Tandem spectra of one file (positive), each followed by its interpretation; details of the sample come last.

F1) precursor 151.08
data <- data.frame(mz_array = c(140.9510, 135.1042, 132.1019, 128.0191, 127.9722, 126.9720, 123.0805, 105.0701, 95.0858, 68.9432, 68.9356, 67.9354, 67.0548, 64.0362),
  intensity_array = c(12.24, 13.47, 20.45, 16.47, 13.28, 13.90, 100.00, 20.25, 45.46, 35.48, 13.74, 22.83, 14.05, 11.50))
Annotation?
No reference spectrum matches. No formula scored well. RT 378 s.

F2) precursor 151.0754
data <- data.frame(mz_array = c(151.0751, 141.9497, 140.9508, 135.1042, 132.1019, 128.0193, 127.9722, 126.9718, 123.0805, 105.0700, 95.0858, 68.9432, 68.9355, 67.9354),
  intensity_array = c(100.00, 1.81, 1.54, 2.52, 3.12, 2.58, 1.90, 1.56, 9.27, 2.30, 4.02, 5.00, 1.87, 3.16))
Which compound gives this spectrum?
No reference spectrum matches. No formula scored well. By mass alone: 123.0805 C8H11O+, 105.0700 C8H9+, 95.0858 C7H11+. RT 382 s.

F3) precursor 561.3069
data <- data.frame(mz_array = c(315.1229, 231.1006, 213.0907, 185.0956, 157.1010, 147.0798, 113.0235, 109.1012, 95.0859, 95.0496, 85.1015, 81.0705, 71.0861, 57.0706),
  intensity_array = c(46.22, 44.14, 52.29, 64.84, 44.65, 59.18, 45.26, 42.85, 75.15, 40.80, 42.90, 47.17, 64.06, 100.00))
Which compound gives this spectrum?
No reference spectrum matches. No formula scored well. By mass alone: 157.1010 C12H13+, 113.0235 C5H5O3+, 109.1012 C8H13+, 95.0859 C7H11+, 95.0496 C6H7O+, 85.1015 C6H13+, 81.0705 C6H9+, 71.0861 C5H11+. RT 388 s.

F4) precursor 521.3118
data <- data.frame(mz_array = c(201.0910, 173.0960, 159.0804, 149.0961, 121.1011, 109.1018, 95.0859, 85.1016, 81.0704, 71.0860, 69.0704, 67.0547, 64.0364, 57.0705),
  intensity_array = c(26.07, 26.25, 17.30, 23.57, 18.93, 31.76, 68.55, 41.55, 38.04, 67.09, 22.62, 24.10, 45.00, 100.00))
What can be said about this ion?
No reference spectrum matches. No formula scored well. By mass alone: 149.0961 C10H13O+, 109.1018 C8H13+, 95.0859 C7H11+, 85.1016 C6H13+, 81.0704 C6H9+, 71.0860 C5H11+, 69.0704 C5H9+, 67.0547 C5H7+. RT 394 s.

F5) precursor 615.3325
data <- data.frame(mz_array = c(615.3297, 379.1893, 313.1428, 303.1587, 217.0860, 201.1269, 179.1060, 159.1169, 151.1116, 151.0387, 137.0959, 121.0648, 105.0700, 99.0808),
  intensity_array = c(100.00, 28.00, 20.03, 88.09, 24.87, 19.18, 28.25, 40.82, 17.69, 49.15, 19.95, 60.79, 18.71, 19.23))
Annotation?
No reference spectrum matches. No formula scored well. By mass alone: 151.1116 C10H15O+, 137.0959 C9H13O+, 121.0648 C8H9O+, 105.0700 C8H9+, 99.0808 C6H11O+. RT 395 s.

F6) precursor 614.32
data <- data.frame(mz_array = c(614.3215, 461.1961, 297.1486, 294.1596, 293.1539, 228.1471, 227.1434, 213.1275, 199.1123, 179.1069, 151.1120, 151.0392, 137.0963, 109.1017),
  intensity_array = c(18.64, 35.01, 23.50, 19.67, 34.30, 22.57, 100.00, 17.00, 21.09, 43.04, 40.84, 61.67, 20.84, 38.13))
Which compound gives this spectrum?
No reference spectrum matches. No formula scored well. By mass alone: 151.1120 C10H15O+, 137.0963 C9H13O+, 109.1017 C8H13+. RT 399 s.

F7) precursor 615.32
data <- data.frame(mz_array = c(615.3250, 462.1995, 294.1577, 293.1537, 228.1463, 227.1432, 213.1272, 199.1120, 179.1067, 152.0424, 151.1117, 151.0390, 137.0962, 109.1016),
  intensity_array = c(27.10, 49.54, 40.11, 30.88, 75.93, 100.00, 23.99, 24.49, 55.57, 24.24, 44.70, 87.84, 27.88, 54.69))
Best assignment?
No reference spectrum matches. No formula scored well. By mass alone: 151.1117 C10H15O+, 137.0962 C9H13O+, 109.1016 C8H13+. RT 400 s.

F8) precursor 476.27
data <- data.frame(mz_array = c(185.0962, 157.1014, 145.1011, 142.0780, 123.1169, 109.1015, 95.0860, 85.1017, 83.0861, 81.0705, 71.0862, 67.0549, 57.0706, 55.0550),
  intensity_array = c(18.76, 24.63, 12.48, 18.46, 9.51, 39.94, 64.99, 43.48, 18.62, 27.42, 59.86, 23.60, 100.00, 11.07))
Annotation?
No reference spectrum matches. No formula scored well. By mass alone: 157.1014 C12H13+, 123.1169 C9H15+, 109.1015 C8H13+, 95.0860 C7H11+, 85.1017 C6H13+, 83.0861 C6H11+, 81.0705 C6H9+, 71.0862 C5H11+. RT 400 s.

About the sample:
Source: Euphorbiaceae
MS platform: Q-Exactive Plus
Preparation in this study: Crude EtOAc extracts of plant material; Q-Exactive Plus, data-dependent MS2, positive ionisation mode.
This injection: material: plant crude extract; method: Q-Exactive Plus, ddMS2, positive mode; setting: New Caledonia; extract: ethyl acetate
Project: New Caledonian Euphorbiaceae part1
Keywords: euphorbiaceae, new-caledonia
Repository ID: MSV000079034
